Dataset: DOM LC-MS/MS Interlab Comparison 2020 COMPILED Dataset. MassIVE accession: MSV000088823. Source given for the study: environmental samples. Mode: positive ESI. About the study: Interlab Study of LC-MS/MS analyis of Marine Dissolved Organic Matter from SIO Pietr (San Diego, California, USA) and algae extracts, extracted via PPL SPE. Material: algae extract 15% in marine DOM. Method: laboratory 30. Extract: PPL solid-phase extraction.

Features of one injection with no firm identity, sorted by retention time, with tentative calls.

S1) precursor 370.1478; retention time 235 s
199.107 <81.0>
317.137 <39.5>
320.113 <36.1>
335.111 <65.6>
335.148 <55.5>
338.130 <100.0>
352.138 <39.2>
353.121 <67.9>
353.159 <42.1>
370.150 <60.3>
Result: Tentative composition C17H24NO8+.

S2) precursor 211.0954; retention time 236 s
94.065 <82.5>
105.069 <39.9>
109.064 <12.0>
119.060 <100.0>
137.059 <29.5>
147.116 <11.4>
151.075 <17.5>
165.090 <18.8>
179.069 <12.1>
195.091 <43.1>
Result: Composition C11H15O4+; not identified further. Much of the strong signal is not assigned to this ion.

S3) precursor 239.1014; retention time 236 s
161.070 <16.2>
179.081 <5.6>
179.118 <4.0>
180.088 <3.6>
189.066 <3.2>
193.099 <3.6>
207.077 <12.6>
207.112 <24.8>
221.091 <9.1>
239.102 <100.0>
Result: Ion C11H15N2O4+, likely [M+H]+ of C11H14N2O4; structure open.
